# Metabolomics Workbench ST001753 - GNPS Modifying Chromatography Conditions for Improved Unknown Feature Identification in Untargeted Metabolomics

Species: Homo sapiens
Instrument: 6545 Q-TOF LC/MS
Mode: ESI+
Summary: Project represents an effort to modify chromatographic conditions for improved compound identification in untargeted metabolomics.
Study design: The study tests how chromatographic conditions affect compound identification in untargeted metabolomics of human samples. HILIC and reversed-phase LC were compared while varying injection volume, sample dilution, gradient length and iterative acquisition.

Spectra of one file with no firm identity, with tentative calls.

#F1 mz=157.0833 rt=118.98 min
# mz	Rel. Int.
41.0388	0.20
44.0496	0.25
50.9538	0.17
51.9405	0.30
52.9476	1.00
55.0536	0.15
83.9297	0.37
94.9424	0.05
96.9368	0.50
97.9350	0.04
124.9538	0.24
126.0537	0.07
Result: Likely inorganic or metal-containing ion. Confidence 0.80.

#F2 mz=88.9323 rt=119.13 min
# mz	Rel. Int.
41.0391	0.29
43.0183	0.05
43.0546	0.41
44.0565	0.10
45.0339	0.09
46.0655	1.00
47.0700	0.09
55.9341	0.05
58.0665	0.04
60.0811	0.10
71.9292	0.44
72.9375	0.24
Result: Likely iron adduct ion: FeHO2+. Confidence 0.97.

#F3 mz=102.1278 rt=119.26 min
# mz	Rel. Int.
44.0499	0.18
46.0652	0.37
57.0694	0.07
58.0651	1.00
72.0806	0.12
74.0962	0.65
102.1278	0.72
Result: Likely Triethylamine, CCN(CC)CC (C6H15N, [M+H]+). Confidence 0.80.
Possible structures for C6H15N [M+H]+ (probability): Triethylamine, CCN(CC)CC: 0.80; something else: 0.20
Peak assignments: m/z 44.0499 C2H6N+ (C4H10 lost); m/z 46.0652 C2H8N+ (C4H8 lost); m/z 57.0694 C4H9+ (C2H7N lost); m/z 58.0651 C3H8N+ (C3H8 lost); m/z 72.0806 C4H10N+ (C2H6 lost); m/z 74.0962 C4H12N+ (C2H4 lost); m/z 102.1278 C6H16N+ (precursor)

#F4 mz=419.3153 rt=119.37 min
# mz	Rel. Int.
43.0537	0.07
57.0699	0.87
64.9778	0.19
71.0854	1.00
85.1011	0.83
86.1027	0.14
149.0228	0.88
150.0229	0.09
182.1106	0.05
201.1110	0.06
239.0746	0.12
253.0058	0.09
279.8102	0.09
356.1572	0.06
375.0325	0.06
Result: Ranked ion formulas (unconfirmed): C26H43O4+ (score 0.82, explains 56%). Top candidate: [M+H]+ of C26H42O4. Assuming C26H43O4+: assigned ions: 201.1110 C10H17O4+, 149.0228 C8H5O3+, 85.1011 C6H13+, 71.0854 C5H11+, 57.0699 C4H9+, 43.0537 C3H7+. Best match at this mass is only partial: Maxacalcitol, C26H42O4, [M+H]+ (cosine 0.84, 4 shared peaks).

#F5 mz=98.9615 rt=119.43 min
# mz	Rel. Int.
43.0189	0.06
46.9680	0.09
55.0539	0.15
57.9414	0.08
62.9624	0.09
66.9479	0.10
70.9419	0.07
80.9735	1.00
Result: Likely inorganic or metal-containing ion. Confidence 0.80.

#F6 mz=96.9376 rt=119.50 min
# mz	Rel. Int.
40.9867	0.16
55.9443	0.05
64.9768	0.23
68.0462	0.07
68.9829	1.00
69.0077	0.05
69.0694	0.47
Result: Likely inorganic or metal-containing ion. Confidence 0.80.

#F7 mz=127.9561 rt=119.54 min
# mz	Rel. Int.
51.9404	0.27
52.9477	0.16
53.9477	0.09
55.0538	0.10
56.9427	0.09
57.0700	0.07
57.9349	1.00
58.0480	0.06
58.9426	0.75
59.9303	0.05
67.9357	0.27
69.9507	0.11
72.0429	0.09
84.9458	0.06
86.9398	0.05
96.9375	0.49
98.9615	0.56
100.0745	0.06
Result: Likely inorganic or metal-containing ion. Confidence 0.80.

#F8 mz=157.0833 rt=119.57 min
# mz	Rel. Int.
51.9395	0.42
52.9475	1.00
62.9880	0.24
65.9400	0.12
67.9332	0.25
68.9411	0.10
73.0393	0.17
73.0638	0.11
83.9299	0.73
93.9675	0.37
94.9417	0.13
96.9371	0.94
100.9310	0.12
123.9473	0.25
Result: Likely inorganic or metal-containing ion. Confidence 0.80.
